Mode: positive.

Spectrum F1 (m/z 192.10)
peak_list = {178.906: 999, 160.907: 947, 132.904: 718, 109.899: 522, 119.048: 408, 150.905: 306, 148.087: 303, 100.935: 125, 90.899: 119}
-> Likely inorganic or metal-containing ion. This scan alone may not settle the call. Confidence 0.78. Retention 6.7 min.

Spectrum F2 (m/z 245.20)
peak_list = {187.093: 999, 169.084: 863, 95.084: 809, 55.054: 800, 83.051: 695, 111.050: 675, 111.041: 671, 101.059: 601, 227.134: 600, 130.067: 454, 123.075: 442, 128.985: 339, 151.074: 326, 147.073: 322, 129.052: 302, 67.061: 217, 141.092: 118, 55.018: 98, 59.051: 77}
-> Likely inorganic or metal-containing ion. This scan alone may not settle the call. Confidence 0.78. Retention 6.7 min.

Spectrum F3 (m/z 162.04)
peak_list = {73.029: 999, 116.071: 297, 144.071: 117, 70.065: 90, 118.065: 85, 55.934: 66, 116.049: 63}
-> By mass alone: 73.029 C3H5O2+. Retention 6.7 min.

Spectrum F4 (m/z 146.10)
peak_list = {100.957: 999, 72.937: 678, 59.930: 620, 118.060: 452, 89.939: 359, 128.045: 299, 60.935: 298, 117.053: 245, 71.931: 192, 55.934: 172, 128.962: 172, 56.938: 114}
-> Likely inorganic or metal-containing ion. Confidence 0.80. Retention 6.7 min.

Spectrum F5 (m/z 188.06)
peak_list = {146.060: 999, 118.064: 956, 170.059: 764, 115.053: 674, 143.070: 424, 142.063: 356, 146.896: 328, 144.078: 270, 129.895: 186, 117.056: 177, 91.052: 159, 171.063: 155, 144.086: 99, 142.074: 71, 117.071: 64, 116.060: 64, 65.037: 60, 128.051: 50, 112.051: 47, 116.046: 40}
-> Likely inorganic or metal-containing ion. This scan alone may not settle the call. Confidence 0.78. Retention 6.7 min.

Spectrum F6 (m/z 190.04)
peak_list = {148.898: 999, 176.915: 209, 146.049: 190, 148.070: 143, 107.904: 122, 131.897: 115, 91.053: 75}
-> Likely inorganic or metal-containing ion. This scan alone may not settle the call. Confidence 0.78. Retention 6.7 min.

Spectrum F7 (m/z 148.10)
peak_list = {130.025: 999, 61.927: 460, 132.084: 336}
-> Likely inorganic or metal-containing ion. This scan alone may not settle the call. Confidence 0.78. Retention 6.7 min.

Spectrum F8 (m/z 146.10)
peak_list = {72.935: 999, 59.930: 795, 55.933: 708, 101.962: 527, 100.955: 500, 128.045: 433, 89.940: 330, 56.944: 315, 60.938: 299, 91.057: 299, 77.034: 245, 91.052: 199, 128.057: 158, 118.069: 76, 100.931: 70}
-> Likely inorganic or metal-containing ion. Confidence 0.80. Retention 6.7 min.

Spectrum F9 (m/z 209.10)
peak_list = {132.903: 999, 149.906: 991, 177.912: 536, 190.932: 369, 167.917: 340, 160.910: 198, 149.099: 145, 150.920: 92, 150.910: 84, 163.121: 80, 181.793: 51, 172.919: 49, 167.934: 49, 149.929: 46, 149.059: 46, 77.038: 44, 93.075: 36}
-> Likely inorganic or metal-containing ion. Confidence 0.80. Retention 6.7 min.

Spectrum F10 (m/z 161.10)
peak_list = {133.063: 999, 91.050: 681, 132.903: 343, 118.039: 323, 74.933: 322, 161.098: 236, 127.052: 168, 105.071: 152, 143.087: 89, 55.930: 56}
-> Likely inorganic or metal-containing ion. This scan alone may not settle the call. Confidence 0.78. Retention 6.7 min.

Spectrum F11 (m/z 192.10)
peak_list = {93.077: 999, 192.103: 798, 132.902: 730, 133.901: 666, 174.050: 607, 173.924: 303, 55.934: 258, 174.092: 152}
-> Likely inorganic or metal-containing ion. This scan alone may not settle the call. Confidence 0.78. Retention 6.7 min.

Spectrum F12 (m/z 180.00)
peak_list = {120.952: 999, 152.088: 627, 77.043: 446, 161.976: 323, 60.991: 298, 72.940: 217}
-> Likely inorganic or metal-containing ion. This scan alone may not settle the call. Confidence 0.78. Retention 6.7 min.

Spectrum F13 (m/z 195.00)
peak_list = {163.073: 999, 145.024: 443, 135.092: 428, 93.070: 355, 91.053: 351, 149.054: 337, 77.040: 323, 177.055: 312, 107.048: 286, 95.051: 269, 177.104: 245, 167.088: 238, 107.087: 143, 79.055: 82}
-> No annotation. Retention 6.7 min.

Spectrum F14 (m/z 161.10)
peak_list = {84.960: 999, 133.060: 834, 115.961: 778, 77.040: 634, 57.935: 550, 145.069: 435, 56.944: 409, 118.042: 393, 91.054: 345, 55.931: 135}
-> Likely inorganic or metal-containing ion. This scan alone may not settle the call. Confidence 0.78. Retention 6.7 min.

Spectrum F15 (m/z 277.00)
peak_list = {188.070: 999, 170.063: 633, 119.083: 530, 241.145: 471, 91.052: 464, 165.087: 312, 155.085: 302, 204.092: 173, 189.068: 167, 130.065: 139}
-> Likely inorganic or metal-containing ion. This scan alone may not settle the call. Confidence 0.78. Retention 6.7 min.

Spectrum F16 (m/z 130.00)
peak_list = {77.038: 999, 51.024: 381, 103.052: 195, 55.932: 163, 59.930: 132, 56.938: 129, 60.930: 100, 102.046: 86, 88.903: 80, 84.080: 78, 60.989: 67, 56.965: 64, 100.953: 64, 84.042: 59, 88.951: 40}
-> Likely inorganic or metal-containing ion. This scan alone may not settle the call. Confidence 0.78. Retention 6.7 min.

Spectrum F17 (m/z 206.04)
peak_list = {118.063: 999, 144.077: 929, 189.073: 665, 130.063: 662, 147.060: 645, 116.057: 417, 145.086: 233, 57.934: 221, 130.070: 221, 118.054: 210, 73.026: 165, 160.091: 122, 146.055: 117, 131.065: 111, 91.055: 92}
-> Unknown. Retention 6.7 min.

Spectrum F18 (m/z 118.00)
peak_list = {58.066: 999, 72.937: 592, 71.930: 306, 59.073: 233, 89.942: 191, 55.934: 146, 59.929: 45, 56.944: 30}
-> Likely inorganic or metal-containing ion. Confidence 0.80. Retention 6.7 min.

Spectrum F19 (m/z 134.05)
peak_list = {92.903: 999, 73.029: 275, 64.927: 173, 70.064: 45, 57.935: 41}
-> Likely inorganic or metal-containing ion. This scan alone may not settle the call. Confidence 0.78. Retention 6.7 min.

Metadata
Species: Mus musculus
Instrument: ABI Sciex 5600 TripleTOF
Preparation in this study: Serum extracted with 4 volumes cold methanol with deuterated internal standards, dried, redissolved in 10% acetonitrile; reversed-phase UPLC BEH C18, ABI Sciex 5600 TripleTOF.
Sample: material: serum; genotype: Ahr heterozygous (Ahr+/-); treatment: none (chow diet); chromatography: Reversed phase; ACQUITY UPLC BEH C18 (100 x 2.1mm,1.7um)
Project: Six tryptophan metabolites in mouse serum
